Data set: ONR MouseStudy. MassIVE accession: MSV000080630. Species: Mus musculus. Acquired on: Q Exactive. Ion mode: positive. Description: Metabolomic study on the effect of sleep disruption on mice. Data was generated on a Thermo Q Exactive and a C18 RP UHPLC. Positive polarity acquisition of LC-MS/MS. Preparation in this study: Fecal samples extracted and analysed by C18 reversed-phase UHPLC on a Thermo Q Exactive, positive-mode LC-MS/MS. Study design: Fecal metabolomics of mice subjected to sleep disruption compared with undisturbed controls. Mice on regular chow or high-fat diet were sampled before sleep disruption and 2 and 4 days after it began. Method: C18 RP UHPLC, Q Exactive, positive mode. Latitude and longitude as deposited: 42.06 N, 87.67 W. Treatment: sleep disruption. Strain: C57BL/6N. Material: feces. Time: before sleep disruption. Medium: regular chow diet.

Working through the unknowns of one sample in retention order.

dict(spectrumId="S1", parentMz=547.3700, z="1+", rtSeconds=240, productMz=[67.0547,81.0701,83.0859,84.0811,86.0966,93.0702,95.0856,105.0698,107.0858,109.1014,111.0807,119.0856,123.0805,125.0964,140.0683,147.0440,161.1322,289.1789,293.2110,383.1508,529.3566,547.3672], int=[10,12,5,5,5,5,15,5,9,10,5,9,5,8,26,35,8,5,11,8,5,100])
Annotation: Precursor loses H2O to 529.3566. Low-mass fragments fit 161.1322 C12H17+, 119.0856 C9H11+, 109.1014 C8H13+, 107.0858 C8H11+, 105.0698 C8H9+, 95.0856 C7H11+, 93.0702 C7H9+, 86.0966 C5H12N+, 84.0811 C5H10N+, 83.0859 C6H11+, 81.0701 C6H9+, 67.0547 C5H7+. No confident formula. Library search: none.

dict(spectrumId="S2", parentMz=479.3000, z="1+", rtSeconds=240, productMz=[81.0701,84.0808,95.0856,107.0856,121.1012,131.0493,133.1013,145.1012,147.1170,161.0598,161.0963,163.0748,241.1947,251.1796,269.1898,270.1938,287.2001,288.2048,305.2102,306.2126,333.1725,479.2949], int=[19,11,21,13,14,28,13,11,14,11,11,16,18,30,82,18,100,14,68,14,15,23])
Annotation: Low-mass fragments fit 147.1170 C11H15+, 145.1012 C11H13+, 133.1013 C10H13+, 107.0856 C8H11+, 95.0856 C7H11+, 84.0808 C5H10N+, 81.0701 C6H9+. No confident formula. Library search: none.

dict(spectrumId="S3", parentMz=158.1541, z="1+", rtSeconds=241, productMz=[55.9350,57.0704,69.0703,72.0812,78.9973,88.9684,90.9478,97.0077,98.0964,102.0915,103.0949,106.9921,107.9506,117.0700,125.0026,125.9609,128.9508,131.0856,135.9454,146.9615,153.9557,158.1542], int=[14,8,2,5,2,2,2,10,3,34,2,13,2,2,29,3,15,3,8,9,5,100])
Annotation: C9H20NO+; most likely C9H19NO as [M+H]+. No structure assigned.

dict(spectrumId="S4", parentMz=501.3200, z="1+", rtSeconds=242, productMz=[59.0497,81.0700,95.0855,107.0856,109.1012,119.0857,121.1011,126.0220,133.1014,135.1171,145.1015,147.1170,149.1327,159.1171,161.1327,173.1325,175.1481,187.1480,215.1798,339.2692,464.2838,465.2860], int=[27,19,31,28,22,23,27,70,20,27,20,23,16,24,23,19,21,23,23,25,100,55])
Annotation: C30H45O6+; most likely C30H44O6 as [M+H]+. No structure assigned. A better scan would help confirm this.
Peak assignments: 59.0497 C3H7O+; 81.0700 C6H9+; 95.0855 C7H11+; 107.0856 C8H11+; 109.1012 C8H13+; 119.0857 C9H11+; 133.1014 C10H13+; 135.1171 C10H15+; 145.1015 C11H13+; 147.1170 C11H15+; 149.1327 C11H17+; 159.1171 C12H15+; 161.1327 C12H17+; 173.1325 C13H17+; 175.1481 C13H19+; 187.1480 C14H19+; 215.1798 C16H23+; 339.2692 C24H35O+

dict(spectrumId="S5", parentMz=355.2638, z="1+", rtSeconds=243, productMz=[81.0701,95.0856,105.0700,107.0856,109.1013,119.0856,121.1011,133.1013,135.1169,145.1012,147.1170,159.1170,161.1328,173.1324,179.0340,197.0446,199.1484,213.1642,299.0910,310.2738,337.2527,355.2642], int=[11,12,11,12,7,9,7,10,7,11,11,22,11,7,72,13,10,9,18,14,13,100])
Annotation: Composition C24H35O2+; not identified further. Class: Steroids and steroid derivatives. May be an in-source fragment.
Peak assignments: 81.0701 C6H9+; 95.0856 C7H11+; 105.0700 C8H9+; 107.0856 C8H11+; 109.1013 C8H13+; 119.0856 C9H11+; 133.1013 C10H13+; 135.1169 C10H15+; 145.1012 C11H13+; 147.1170 C11H15+; 159.1170 C12H15+; 161.1328 C12H17+; 173.1324 C13H17+; 199.1484 C15H19+; 213.1642 C16H21+; 337.2527 C24H33O+ (loss of H2O); 355.2642 C24H35O2+ (precursor)

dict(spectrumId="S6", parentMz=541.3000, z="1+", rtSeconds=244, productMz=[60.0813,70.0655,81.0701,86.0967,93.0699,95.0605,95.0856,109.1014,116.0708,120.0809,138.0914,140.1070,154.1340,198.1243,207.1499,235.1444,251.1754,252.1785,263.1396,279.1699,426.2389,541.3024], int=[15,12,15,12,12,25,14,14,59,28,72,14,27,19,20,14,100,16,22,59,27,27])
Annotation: Best ion formula, uncertain: C29H41N4O6+. A better scan would help confirm this.
Peak assignments: 60.0813 C3H10N+; 70.0655 C4H8N+; 81.0701 C6H9+; 86.0967 C5H12N+; 93.0699 C7H9+; 95.0605 C5H7N2+; 95.0856 C7H11+; 109.1014 C8H13+; 116.0708 C5H10NO2+; 120.0809 C8H10N+; 138.0914 C8H12NO+; 140.1070 C8H14NO+; 154.1340 C8H16N3+; 198.1243 C9H16N3O2+; 207.1499 C12H19N2O+; 235.1444 C13H19N2O2+; 251.1754 C14H23N2O2+; 263.1396 C14H19N2O3+; 279.1699 C15H23N2O3+; 426.2389 C24H32N3O4+; 541.3024 C29H41N4O6+ (precursor)

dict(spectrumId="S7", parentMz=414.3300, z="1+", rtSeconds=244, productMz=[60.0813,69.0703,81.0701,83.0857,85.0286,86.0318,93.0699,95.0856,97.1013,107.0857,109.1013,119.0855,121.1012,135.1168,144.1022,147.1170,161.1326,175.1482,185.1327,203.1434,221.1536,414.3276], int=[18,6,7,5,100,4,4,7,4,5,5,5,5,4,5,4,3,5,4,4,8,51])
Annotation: Low-mass fragments fit 95.0856 C7H11+, 85.0286 C4H5O2+, 83.0857 C6H11+, 81.0701 C6H9+, 69.0703 C5H9+, 60.0813 C3H10N+. No confident formula. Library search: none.

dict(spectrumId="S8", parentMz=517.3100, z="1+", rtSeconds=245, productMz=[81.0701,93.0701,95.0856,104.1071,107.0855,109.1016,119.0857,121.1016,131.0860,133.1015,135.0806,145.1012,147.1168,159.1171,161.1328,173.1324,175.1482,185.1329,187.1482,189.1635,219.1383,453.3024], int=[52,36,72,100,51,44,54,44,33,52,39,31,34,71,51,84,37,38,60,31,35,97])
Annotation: Low-mass fragments fit 161.1328 C12H17+, 159.1171 C12H15+, 147.1168 C11H15+, 145.1012 C11H13+, 133.1015 C10H13+, 131.0860 C10H11+, 119.0857 C9H11+, 109.1016 C8H13+, 107.0855 C8H11+, 104.1071 C5H14NO+, 95.0856 C7H11+, 93.0701 C7H9+, 81.0701 C6H9+. Ranked ion formulas (unconfirmed): C29H45N2O4S+ (100% of fragment height). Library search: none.

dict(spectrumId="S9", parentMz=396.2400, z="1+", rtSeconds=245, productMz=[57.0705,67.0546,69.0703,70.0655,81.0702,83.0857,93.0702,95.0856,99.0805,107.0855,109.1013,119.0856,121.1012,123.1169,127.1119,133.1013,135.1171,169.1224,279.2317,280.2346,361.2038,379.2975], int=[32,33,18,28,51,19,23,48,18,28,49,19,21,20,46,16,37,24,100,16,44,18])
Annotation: Composition C18H38NO6S+; not identified further.
Peak assignments: 57.0705 C4H9+; 67.0546 C5H7+; 69.0703 C5H9+; 81.0702 C6H9+; 83.0857 C6H11+; 93.0702 C7H9+; 95.0856 C7H11+; 99.0805 C6H11O+; 107.0855 C8H11+; 109.1013 C8H13+; 119.0856 C9H11+; 123.1169 C9H15+; 127.1119 C8H15O+; 133.1013 C10H13+; 135.1171 C10H15+; 169.1224 C10H17O2+; 361.2038 C18H33O5S+ (loss of H2O + NH3)

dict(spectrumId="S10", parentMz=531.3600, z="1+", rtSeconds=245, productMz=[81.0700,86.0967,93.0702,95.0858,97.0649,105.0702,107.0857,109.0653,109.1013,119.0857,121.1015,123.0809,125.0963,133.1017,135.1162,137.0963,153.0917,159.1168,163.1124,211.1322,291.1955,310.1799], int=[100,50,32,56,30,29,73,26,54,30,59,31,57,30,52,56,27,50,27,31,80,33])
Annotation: Low-mass fragments fit 159.1168 C12H15+, 133.1017 C10H13+, 119.0857 C9H11+, 109.1013 C8H13+, 107.0857 C8H11+, 105.0702 C8H9+, 95.0858 C7H11+, 93.0702 C7H9+, 86.0967 C5H12N+, 81.0700 C6H9+. Ranked ion formulas (unconfirmed): C31H51N2O3S+ (100% of fragment height). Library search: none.

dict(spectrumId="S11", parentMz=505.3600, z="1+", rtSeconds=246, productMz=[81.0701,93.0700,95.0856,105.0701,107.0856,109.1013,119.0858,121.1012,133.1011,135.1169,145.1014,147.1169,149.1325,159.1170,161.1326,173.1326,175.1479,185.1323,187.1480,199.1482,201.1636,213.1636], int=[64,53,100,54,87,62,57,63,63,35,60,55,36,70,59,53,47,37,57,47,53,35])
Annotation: Low-mass fragments fit 173.1326 C13H17+, 161.1326 C12H17+, 159.1170 C12H15+, 149.1325 C11H17+, 147.1169 C11H15+, 145.1014 C11H13+, 135.1169 C10H15+, 133.1011 C10H13+, 119.0858 C9H11+, 109.1013 C8H13+, 107.0856 C8H11+, 105.0701 C8H9+, 95.0856 C7H11+, 93.0700 C7H9+, 81.0701 C6H9+. No confident formula. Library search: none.

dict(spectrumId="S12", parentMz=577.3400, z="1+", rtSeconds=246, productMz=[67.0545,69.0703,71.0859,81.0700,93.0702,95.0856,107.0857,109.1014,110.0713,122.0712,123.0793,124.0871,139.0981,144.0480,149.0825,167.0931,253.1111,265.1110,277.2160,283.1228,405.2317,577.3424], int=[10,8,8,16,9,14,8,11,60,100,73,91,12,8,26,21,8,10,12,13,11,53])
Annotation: Low-mass fragments fit 109.1014 C8H13+, 107.0857 C8H11+, 95.0856 C7H11+, 93.0702 C7H9+, 81.0700 C6H9+, 71.0859 C5H11+, 69.0703 C5H9+, 67.0545 C5H7+. No confident formula. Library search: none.

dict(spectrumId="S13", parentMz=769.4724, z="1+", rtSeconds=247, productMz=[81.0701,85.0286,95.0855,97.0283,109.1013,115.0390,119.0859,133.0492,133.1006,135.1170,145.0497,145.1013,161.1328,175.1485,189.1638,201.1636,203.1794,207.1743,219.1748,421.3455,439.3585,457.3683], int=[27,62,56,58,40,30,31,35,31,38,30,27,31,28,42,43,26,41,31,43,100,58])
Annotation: Low-mass fragments fit 161.1328 C12H17+, 145.1013 C11H13+, 135.1170 C10H15+, 119.0859 C9H11+, 115.0390 C5H7O3+, 109.1013 C8H13+, 95.0855 C7H11+, 85.0286 C4H5O2+, 81.0701 C6H9+. No confident formula. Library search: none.

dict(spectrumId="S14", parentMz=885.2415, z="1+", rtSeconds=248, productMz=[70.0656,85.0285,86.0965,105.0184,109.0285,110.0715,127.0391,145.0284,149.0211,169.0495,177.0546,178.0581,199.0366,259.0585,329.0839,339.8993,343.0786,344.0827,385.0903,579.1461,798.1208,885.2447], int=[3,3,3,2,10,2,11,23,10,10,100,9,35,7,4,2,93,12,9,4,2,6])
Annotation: [M+Na]+ of C40H46O21; a weak lead is COc1cc(C=CC(=O)OCC2OC(COC(C)=O)(OC3OC(COC(C)=O)C(O)C(OC(C)=O)C3OC(C)=O)C(OC(=O)C=Cc3ccc(O)c(OC)c3)C2O)ccc1O or something close to it. Class: Carboxylic acids and derivatives.
Peak assignments: 109.0285 C6H5O2+; 127.0391 C6H7O3+; 145.0284 C9H5O2+; 149.0211 C6H6NaO3+; 169.0495 C8H9O4+; 177.0546 C10H9O3+; 199.0366 C10H8NaO3+; 885.2447 C40H46NaO21+ (precursor)
Possible structures for C40H46O21 [M+Na]+ (probability): 0.30 COc1cc(C=CC(=O)OCC2OC(COC(C)=O)(OC3OC(COC(C)=O)C(OC(C)=O)C(O)C3OC(C)=O)C(OC(=O)C=Cc3ccc(O)c(OC)c3)C2O)ccc1O; 0.19 COc1cc(C=CC(=O)OCC2OC(COC(C)=O)(OC3OC(COC(C)=O)C(O)C(OC(C)=O)C3OC(C)=O)C(OC(=O)C=Cc3ccc(O)c(OC)c3)C2O)ccc1O; 0.12 COc1cc(C=CC(=O)OCC2OC(COC(C)=O)(OC3OC(COC(C)=O)C(OC(C)=O)C(OC(C)=O)C3O)C(OC(=O)C=Cc3ccc(O)c(OC)c3)C2O)ccc1O; 0.06 COc1cc(C=CC(=O)OCC2OC(CO)(OC3OC(COC(C)=O)C(OC(C)=O)C(OC(C)=O)C3OC(C)=O)C(OC(=O)C=Cc3ccc(O)c(OC)c3)C2O)ccc1O; 0.33 none of these

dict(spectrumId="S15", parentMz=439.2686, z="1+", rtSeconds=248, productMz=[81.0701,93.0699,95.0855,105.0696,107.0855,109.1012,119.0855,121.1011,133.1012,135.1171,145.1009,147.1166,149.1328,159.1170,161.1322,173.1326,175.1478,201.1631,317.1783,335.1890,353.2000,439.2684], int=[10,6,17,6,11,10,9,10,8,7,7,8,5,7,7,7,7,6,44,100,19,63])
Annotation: Best ion formula, uncertain: C24H39O7+. This spectrum alone may not be enough to confirm it. Some main peaks are unassigned, so the spectrum may be mixed.
